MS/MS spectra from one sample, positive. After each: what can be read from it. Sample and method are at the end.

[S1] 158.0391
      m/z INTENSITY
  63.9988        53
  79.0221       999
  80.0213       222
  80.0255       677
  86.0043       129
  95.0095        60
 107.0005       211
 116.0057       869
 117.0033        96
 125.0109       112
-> Ion formula probably C4H13O2S2+. What was isolated is the M+1 isotope of that ion. Observed at 0.9 min.

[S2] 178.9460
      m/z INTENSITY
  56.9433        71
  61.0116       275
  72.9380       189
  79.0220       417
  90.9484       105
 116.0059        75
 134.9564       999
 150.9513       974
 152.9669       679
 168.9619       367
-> Reads as inorganic or metal-containing ion. Estimated probability 0.80. Observed at 1.0 min.

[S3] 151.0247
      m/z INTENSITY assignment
  58.9960        73 C2H3S+ (C3H8OS lost)
  61.0116        75 C2H5S+ (C3H6OS lost)
  87.0270       999 C4H7S+ (CH4OS lost)
  88.0348       117
 134.0220        47
 151.0247       178 precursor
-> Ion formula probably C5H11OS2+. Estimated probability 0.57. Observed at 1.0 min.

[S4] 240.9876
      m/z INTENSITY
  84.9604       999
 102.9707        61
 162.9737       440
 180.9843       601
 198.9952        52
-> Reads as inorganic or metal-containing ion. Estimated probability 0.80. Observed at 1.0 min.

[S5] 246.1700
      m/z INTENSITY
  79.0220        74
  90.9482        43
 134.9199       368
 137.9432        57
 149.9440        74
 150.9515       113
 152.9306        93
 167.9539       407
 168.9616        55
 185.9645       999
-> Ion formula probably C12H24NO4+. Some main peaks are unassigned, so the spectrum may be mixed. Observed at 1.0 min.

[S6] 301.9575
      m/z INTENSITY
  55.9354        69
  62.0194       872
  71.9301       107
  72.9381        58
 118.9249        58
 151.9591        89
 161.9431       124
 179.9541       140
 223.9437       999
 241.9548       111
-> Reads as inorganic or metal-containing ion. Estimated probability 0.80. Observed at 1.1 min.

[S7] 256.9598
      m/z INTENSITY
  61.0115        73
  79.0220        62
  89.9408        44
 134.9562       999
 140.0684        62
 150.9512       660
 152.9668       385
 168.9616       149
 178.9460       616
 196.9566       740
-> Reads as inorganic or metal-containing ion. Estimated probability 0.80. Observed at 1.1 min.

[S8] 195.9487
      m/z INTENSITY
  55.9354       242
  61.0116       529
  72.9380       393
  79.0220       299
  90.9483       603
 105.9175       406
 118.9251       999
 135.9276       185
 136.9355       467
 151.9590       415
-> Reads as inorganic or metal-containing ion. Estimated probability 0.80. Observed at 1.1 min.

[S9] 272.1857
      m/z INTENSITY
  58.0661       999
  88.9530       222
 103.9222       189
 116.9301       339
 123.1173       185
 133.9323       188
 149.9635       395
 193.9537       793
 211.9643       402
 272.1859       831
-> Ion formula C14H26NO4+; adduct and structure open. A better scan would help confirm this. Some main peaks are unassigned, so the spectrum may be mixed. Observed at 1.2 min.

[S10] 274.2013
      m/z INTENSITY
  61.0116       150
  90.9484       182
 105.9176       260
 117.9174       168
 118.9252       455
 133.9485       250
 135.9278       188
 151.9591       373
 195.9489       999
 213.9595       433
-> Reads as inorganic or metal-containing ion. Estimated probability 0.80. Observed at 1.2 min.

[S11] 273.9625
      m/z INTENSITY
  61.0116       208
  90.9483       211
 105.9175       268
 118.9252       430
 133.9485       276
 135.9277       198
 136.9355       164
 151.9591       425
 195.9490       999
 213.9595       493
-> Reads as inorganic or metal-containing ion. Estimated probability 0.80. Observed at 1.3 min.

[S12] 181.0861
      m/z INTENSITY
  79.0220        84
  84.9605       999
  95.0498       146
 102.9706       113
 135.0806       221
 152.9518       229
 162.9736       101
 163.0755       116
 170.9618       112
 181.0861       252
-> Ion formula C10H13O3+; adduct and structure open. Some main peaks are unassigned, so the spectrum may be mixed. Observed at 1.3 min.

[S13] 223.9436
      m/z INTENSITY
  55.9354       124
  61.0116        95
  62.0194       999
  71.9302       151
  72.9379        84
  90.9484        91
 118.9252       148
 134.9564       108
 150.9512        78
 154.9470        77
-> Reads as inorganic or metal-containing ion. Estimated probability 0.80. Observed at 1.3 min.

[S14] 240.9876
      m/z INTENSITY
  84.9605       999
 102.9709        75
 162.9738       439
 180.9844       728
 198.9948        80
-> Reads as inorganic or metal-containing ion. Estimated probability 0.80. Observed at 1.4 min.

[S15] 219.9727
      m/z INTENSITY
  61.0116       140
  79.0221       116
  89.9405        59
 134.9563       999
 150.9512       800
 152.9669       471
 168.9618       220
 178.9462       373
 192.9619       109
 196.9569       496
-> Reads as inorganic or metal-containing ion. Estimated probability 0.80. Observed at 1.4 min.

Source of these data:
Sample origin: Ficus racemosa
MS platform: Q Exactive
Sample: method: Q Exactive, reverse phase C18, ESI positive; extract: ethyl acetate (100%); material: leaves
Project: sdiv ecometabolomics toydataset
Keywords: ecometabolomics
MassIVE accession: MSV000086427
